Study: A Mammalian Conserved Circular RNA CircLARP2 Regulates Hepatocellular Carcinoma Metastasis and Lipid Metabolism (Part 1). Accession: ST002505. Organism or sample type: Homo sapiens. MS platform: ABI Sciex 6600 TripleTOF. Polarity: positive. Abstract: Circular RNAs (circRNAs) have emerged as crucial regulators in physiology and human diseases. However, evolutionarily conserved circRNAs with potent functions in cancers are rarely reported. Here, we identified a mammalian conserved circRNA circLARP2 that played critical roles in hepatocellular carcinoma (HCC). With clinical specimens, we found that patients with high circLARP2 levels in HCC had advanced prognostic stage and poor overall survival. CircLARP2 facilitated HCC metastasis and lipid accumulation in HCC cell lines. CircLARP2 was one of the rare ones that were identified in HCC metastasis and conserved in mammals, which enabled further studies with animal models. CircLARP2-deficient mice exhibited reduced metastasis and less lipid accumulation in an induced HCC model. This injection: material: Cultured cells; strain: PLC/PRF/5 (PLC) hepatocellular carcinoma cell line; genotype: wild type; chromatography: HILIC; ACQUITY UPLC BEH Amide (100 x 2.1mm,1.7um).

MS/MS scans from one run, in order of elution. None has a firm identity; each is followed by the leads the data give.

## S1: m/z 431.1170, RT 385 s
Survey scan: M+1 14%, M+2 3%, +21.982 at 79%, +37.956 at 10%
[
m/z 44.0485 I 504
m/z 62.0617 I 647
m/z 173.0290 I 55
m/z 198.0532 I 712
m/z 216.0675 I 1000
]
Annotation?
Ion formula probably C10H29N2O12P2+. Likely class: Glycerophospholipids.
Peak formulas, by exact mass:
  198.0532 C5H13NO5P+
  44.0485 C2H6N+

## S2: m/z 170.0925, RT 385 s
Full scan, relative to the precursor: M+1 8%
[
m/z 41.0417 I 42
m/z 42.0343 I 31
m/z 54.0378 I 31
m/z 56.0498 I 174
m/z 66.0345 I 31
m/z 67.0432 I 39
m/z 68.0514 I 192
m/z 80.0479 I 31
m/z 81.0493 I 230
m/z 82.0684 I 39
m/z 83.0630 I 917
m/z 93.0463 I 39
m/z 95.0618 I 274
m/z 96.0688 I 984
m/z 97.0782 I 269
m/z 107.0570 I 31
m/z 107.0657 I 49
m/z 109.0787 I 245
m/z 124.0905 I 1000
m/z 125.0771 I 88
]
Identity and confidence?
Ion formula probably C7H12N3O2+. The call may need more than this one scan.

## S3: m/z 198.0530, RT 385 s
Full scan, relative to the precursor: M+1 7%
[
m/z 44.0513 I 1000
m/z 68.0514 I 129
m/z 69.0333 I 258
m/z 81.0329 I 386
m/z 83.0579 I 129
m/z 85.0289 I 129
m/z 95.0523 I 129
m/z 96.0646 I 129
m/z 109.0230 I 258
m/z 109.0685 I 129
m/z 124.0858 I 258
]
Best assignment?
The ion is C5H13NO5P+. Another ion of the same compound would help confirm this. Some main peaks are unassigned, so the spectrum may be mixed.

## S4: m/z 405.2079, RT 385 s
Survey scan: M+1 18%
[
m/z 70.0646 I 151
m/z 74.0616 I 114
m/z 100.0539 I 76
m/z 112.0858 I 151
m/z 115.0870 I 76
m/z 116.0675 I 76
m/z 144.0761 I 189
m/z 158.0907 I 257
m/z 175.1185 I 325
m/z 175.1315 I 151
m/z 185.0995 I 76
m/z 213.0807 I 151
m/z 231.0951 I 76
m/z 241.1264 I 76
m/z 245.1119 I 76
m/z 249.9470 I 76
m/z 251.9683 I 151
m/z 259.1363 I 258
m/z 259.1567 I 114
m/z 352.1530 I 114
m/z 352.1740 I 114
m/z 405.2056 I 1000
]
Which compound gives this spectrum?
Fragments with one fitting formula: 115.0870 C5H11N2O+, 70.0646 C4H8N+. Commonly read as 70.0646 (proline immonium), though other structures fit. Formula: undetermined. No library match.

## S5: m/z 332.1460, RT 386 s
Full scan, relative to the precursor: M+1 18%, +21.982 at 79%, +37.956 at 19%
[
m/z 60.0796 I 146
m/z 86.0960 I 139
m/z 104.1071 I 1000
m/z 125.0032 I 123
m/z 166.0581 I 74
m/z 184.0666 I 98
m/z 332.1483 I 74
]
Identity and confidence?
C11H27NO8P+; most likely C11H26NO8P as [M+H]+. No structure assigned.
Possible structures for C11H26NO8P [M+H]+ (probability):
  C[N+](C)(C)CCOP(=O)([O-])OCC(O)COCC(O)CO (in silico): 0.17
  not listed: 0.83
Peak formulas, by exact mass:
  332.1483 C11H27NO8P+ (precursor)
  104.1071 C5H14NO+
  86.0960 C5H12N+
  60.0796 C3H10N+

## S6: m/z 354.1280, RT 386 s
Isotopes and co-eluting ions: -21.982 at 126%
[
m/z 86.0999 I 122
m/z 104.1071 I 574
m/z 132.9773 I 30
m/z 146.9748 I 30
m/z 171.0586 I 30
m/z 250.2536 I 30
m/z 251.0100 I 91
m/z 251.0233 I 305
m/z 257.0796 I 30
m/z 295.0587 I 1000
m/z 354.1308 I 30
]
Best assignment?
Ion formula probably C11H26NNaO8P+. Another ion of the same compound would help confirm this. Some main peaks are unassigned, so the spectrum may be mixed.

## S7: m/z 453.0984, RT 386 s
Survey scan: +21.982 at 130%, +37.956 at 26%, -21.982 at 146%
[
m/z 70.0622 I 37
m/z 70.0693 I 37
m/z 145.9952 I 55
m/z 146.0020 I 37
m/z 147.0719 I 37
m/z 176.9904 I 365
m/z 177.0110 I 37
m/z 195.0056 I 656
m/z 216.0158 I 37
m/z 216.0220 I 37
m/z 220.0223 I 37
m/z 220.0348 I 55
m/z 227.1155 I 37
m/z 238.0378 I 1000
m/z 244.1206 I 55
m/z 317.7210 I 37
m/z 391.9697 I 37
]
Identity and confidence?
Ion formula probably C10H28N2NaO12P2+.
Possible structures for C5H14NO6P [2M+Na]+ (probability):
  glycerol-3-phosphoethanolamine, NCCOP(=O)(O)OCC(O)CO: 0.30
  not listed: 0.70
Peak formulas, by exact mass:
  244.1206 C8H24NO3P2+

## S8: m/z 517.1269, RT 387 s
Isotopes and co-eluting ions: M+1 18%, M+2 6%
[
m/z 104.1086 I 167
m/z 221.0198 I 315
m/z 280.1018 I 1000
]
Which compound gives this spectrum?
Candidate ion formulas, none certain: C24H25N2O9S+ (score 0.08, explains 75%). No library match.

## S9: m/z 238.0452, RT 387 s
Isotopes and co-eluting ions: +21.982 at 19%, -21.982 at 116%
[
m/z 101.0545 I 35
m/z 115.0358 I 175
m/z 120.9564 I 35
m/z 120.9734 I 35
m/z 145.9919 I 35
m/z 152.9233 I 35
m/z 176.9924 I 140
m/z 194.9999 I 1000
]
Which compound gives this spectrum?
The ion is C5H14NNaO6P+. Another ion of the same compound would help confirm this. Some main peaks are unassigned, so the spectrum may be mixed.

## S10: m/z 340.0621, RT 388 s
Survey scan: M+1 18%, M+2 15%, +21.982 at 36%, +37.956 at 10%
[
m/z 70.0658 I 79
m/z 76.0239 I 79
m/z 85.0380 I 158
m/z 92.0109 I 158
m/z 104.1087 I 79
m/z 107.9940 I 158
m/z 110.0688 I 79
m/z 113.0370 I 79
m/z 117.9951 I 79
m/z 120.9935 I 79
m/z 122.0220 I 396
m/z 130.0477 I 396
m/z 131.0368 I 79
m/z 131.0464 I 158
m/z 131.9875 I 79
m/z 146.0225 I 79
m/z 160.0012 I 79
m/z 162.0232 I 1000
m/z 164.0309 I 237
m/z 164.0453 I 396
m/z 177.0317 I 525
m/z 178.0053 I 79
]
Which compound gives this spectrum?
Precursor loses C6H8O6 to 164.0309. Fragments with one fitting formula: 70.0658 C4H8N+. Formula: undetermined. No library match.

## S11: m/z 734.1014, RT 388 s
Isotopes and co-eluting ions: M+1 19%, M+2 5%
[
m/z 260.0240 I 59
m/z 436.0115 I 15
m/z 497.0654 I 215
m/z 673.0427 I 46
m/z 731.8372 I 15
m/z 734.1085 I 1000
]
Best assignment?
Candidate ion formulas, none certain: C34H24NO18+ (score 0.17, explains 86%); C27H28NO23+ (score 0.17, explains 86%). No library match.

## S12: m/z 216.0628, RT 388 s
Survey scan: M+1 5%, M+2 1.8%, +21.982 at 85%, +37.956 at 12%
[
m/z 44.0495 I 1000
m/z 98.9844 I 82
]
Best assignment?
[M+H]+ of C5H14NO6P, probably glycerol-3-phosphoethanolamine, NCCOP(=O)(O)OCC(O)CO.
Possible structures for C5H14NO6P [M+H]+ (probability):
  glycerol-3-phosphoethanolamine, NCCOP(=O)(O)OCC(O)CO: 0.77
  not listed: 0.23
Peak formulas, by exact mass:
  98.9844 H4O4P+
  44.0495 C2H6N+

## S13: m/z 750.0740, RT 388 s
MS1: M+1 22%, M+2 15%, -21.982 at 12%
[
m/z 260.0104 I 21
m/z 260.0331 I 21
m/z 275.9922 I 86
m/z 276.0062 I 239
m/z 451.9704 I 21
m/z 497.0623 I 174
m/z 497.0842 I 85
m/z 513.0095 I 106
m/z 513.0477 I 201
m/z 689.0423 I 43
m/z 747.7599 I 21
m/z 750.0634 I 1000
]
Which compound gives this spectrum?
Candidate ion formulas, none certain: C23H29NO25P+ (score 0.10, explains 95%). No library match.

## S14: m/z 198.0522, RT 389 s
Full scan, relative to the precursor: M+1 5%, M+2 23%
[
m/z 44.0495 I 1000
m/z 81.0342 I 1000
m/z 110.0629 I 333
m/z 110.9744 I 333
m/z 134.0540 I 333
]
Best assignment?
Tentatively glycerol-3-phosphoethanolamine, NCCOP(=O)(O)OCC(O)CO (C5H14NO6P, [M+H-H2O]+). Another ion of the same compound would help confirm this.
Peak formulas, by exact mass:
  81.0342 C5H5O+
  44.0495 C2H6N+

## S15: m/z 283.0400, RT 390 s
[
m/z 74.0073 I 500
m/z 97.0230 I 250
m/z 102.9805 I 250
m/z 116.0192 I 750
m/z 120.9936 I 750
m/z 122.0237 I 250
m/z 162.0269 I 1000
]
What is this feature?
Tentatively n-monoacetylcystine, CC(=O)NC(CSSCC(N)C(=O)O)C(=O)O (C8H14N2O5S2, [M+H]+).

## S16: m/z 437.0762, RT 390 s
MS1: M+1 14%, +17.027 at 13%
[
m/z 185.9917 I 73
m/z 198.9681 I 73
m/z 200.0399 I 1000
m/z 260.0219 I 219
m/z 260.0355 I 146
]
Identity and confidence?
Candidate ion formulas, none certain: C17H17N4O8S+ (score 0.16, explains 100%). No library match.

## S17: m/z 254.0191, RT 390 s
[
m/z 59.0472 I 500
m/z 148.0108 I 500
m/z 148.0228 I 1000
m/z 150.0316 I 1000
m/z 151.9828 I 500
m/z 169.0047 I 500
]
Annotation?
The ion is C5H14KNO6P+. Another ion of the same compound would help confirm this.

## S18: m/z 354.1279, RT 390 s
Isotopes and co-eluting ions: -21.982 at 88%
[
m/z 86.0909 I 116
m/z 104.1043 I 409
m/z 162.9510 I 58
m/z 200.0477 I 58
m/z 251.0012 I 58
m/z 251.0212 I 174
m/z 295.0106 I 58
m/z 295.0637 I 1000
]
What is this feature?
Ion formula probably C11H26NNaO8P+. Another ion of the same compound would help confirm this. Some main peaks are unassigned, so the spectrum may be mixed.

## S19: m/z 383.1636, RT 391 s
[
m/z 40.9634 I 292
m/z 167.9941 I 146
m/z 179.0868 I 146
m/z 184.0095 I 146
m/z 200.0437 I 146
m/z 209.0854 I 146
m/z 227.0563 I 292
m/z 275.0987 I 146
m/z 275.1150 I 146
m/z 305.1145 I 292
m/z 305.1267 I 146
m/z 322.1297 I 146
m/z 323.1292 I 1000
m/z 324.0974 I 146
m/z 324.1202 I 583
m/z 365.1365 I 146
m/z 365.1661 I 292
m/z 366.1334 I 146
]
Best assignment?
The ion is C13H24N6NaO6+. Another ion of the same compound would help confirm this. Some main peaks are unassigned, so the spectrum may be mixed. The spectrum may be mixed.

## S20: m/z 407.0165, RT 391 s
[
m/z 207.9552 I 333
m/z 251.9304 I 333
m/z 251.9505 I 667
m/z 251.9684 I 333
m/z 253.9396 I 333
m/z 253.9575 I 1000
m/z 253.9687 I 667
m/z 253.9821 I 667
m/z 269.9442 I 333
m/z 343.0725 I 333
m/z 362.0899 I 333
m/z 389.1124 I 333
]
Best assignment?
Reads as inorganic or metal-containing ion.

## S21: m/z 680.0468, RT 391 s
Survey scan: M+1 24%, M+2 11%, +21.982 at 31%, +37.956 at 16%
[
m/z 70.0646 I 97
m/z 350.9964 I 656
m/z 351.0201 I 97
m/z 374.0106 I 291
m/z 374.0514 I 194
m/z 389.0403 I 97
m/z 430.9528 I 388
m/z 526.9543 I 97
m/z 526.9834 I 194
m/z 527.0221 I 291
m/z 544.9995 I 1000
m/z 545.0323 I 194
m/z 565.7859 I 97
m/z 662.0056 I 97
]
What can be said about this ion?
Fragments with one fitting formula: 70.0646 C4H8N+. Formula: undetermined. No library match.

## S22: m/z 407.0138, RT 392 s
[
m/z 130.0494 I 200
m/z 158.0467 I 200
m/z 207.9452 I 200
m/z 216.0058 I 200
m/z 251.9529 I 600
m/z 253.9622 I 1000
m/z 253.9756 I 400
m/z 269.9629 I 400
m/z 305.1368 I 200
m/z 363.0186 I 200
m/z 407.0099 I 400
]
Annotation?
Reads as inorganic or metal-containing ion.
